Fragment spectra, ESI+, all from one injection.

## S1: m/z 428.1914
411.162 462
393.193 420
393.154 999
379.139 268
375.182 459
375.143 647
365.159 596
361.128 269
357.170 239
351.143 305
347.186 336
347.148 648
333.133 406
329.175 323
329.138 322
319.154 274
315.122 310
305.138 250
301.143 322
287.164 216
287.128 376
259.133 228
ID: Ion C20H30NO9+, likely [M+NH4]+ of C20H26O9; structure open. Elutes at 363 s.

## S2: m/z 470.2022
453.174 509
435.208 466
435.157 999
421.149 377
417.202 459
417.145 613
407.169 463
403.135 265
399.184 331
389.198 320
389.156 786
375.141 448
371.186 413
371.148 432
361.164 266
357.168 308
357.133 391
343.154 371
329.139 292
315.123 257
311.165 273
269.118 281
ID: The ion is C22H32NO10+. Elutes at 363 s.

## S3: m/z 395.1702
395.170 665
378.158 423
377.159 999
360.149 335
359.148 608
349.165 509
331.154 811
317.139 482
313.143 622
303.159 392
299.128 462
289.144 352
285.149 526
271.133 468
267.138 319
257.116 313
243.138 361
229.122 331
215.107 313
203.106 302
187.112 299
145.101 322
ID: Ion C20H27O8+, likely [M+H]+ of C20H26O8; structure open. Elutes at 364 s.
Fragment ions: 145.101 C11H13+ | 187.112 C13H15O+ | 203.106 C13H15O2+ | 215.107 C14H15O2+ | 229.122 C15H17O2+ | 243.138 C16H19O2+ | 267.138 C18H19O2+ | 271.133 C17H19O3+ | 285.149 C18H21O3+ | 289.144 C17H21O4+ | 299.128 C18H19O4+ loss of C2H8O4 | 303.159 C18H23O4+ loss of C2H4O4 | 313.143 C19H21O4+ loss of CH6O4 | 317.139 C18H21O5+ loss of C2H6O3 | 331.154 C19H23O5+ loss of CH2O2 + H2O | 349.165 C19H25O6+ loss of CH2O2 | 395.170 C20H27O8+ precursor

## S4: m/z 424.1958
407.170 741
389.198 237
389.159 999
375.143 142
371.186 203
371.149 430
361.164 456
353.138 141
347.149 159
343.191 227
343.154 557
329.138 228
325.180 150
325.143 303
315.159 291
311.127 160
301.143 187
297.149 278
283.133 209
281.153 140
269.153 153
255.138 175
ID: Ion C21H30NO8+, likely [M+NH4]+ of C21H26O8; structure open. Elutes at 365 s.

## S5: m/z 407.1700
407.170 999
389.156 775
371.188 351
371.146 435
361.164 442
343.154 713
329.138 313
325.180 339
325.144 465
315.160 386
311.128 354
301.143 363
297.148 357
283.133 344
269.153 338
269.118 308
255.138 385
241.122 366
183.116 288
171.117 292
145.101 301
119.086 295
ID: Ion C21H27O8+, likely [M+H]+ of C21H26O8; structure open. Elutes at 365 s.
Fragment ions: 119.086 C9H11+ | 145.101 C11H13+ | 171.117 C13H15+ | 183.116 C14H15+ | 241.122 C16H17O2+ | 255.138 C17H19O2+ | 269.118 C17H17O3+ | 283.133 C18H19O3+ | 301.143 C18H21O4+ | 311.128 C19H19O4+ loss of C2H8O4 | 315.160 C19H23O4+ loss of C2H4O4 | 325.144 C20H21O4+ loss of CH6O4 | 329.138 C19H21O5+ loss of C2H6O3 | 343.154 C20H23O5+ loss of CH2O2 + H2O | 407.170 C21H27O8+ precursor

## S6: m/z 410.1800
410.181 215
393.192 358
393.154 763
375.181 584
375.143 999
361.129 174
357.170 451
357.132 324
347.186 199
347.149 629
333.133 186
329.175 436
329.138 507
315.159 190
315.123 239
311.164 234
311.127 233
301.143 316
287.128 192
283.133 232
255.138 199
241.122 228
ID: Ion C20H28NO8+, likely [M+NH4]+ of C20H24O8; structure open. Elutes at 366 s.

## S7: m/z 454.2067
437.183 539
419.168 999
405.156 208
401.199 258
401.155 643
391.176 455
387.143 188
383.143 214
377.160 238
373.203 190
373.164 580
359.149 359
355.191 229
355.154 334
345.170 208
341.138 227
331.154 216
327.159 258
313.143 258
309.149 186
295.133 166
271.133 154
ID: Ion C22H32NO9+, likely [M+NH4]+ of C22H28O9; structure open. Elutes at 366 s.
Fragment ions: 271.133 C17H19O3+ | 295.133 C19H19O3+ | 309.149 C20H21O3+ | 313.143 C19H21O4+ | 327.159 C20H23O4+ | 331.154 C19H23O5+ | 345.170 C20H25O5+ | 359.149 C20H23O6+ loss of C2H9NO3 | 373.164 C21H25O6+ loss of CH7NO3 | 377.160 C20H25O7+ loss of C2H7NO2 | 391.176 C21H27O7+ loss of CH5NO2 | 405.156 C21H25O8+ loss of CH7NO

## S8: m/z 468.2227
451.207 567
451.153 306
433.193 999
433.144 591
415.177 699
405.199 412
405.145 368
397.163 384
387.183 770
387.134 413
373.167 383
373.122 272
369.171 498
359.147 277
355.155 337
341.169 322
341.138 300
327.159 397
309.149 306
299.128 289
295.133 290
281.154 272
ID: The ion is C23H34NO9+. Elutes at 367 s.

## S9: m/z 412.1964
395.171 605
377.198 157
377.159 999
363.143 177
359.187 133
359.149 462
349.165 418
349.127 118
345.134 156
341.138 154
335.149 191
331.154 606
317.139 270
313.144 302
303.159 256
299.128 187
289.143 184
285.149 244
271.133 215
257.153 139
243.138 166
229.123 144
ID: Ion C20H30NO8+, likely [M+NH4]+ of C20H26O8; structure open. Elutes at 367 s.
Fragment ions: 229.123 C15H17O2+ | 243.138 C16H19O2+ | 257.153 C17H21O2+ | 271.133 C17H19O3+ | 285.149 C18H21O3+ | 289.143 C17H21O4+ | 299.128 C18H19O4+ | 303.159 C18H23O4+ | 313.144 C19H21O4+ loss of CH9NO4 | 317.139 C18H21O5+ loss of C2H9NO3 | 331.154 C19H23O5+ loss of CH7NO3 | 335.149 C18H23O6+ loss of C2H7NO2 | 341.138 C20H21O5+ loss of H9NO3 | 345.134 C19H21O6+ loss of CH9NO2 | 349.165 C19H25O6+ loss of CH5NO2 | 359.149 C20H23O6+ loss of 2 H2O + NH3 | 395.171 C20H27O8+ loss of NH3

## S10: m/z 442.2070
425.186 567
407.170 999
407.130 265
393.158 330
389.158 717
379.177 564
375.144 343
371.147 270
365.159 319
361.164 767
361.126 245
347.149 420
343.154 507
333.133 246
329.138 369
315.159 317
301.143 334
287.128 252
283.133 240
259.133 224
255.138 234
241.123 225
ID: Ion C21H32NO9+, likely [M+NH4]+ of C21H28O9; structure open. Elutes at 368 s.

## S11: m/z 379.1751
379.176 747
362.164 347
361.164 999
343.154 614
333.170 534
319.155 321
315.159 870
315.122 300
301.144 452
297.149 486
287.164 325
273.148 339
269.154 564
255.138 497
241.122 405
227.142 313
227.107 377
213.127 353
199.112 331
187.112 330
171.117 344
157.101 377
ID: Ion C20H27O7+, likely [M+H]+ of C20H26O7; structure open. Elutes at 370 s.
Fragment ions: 157.101 C12H13+ | 171.117 C13H15+ | 187.112 C13H15O+ | 199.112 C14H15O+ | 213.127 C15H17O+ | 227.107 C15H15O2+ | 241.122 C16H17O2+ | 255.138 C17H19O2+ | 269.154 C18H21O2+ | 287.164 C18H23O3+ loss of C2H4O4 | 297.149 C19H21O3+ loss of CH6O4 | 301.144 C18H21O4+ loss of C2H6O3 | 315.159 C19H23O4+ loss of CH2O2 + H2O | 319.155 C18H23O5+ loss of C2H4O2 | 333.170 C19H25O5+ loss of CH2O2 | 343.154 C20H23O5+ loss of 2 H2O | 379.176 C20H27O7+ precursor

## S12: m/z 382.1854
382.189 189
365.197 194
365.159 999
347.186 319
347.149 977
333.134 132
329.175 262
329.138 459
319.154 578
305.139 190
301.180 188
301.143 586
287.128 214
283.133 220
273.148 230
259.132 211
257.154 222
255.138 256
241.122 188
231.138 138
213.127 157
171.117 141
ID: Ion C19H28NO7+, likely [M+NH4]+ of C19H24O7; structure open. Elutes at 370 s.
Fragment ions: 171.117 C13H15+ | 213.127 C15H17O+ | 231.138 C15H19O2+ | 241.122 C16H17O2+ | 255.138 C17H19O2+ | 257.154 C17H21O2+ | 283.133 C18H19O3+ loss of CH9NO4 | 287.128 C17H19O4+ loss of C2H9NO3 | 301.143 C18H21O4+ loss of CH7NO3 | 305.139 C17H21O5+ loss of C2H7NO2 | 319.154 C18H23O5+ loss of CH5NO2 | 333.134 C18H21O6+ loss of CH7NO | 347.149 C19H23O6+ loss of H2O + NH3 | 382.189 C19H28NO7+ precursor

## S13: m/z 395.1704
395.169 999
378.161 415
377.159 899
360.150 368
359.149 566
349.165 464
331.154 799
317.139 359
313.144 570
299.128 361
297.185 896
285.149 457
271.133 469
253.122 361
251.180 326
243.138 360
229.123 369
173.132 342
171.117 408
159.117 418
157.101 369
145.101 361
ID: Ion C20H27O8+, likely [M+H]+ of C20H26O8; structure open. Elutes at 370 s.
Fragment ions: 145.101 C11H13+ | 157.101 C12H13+ | 159.117 C12H15+ | 171.117 C13H15+ | 173.132 C13H17+ | 229.123 C15H17O2+ | 243.138 C16H19O2+ | 253.122 C17H17O2+ | 271.133 C17H19O3+ | 285.149 C18H21O3+ | 299.128 C18H19O4+ loss of C2H8O4 | 313.144 C19H21O4+ loss of CH6O4 | 317.139 C18H21O5+ loss of C2H6O3 | 331.154 C19H23O5+ loss of CH2O2 + H2O | 349.165 C19H25O6+ loss of CH2O2 | 359.149 C20H23O6+ loss of 2 H2O | 395.169 C20H27O8+ precursor

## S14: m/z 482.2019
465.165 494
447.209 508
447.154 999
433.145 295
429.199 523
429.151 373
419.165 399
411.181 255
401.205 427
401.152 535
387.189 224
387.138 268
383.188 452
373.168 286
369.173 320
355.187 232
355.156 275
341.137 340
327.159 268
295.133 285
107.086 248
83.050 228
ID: Best ion formula, uncertain: C23H32NO10+. Elutes at 370 s.

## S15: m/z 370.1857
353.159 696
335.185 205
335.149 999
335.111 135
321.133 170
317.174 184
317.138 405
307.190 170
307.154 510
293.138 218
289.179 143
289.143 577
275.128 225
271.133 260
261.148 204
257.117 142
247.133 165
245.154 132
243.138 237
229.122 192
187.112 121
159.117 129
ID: Ion C18H28NO7+, likely [M+NH4]+ of C18H24O7; structure open. Elutes at 372 s.
Fragment ions: 159.117 C12H15+ | 187.112 C13H15O+ | 229.122 C15H17O2+ | 243.138 C16H19O2+ | 245.154 C16H21O2+ | 247.133 C15H19O3+ | 261.148 C16H21O3+ | 271.133 C17H19O3+ loss of CH9NO4 | 275.128 C16H19O4+ loss of C2H9NO3 | 289.143 C17H21O4+ loss of CH7NO3 | 293.138 C16H21O5+ loss of C2H7NO2 | 307.154 C17H23O5+ loss of CH5NO2 | 317.138 C18H21O5+ loss of 2 H2O + NH3 | 321.133 C17H21O6+ loss of CH7NO

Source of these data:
Source given for the study: environmental samples
Mass spectrometer: Q Exactive
Preparation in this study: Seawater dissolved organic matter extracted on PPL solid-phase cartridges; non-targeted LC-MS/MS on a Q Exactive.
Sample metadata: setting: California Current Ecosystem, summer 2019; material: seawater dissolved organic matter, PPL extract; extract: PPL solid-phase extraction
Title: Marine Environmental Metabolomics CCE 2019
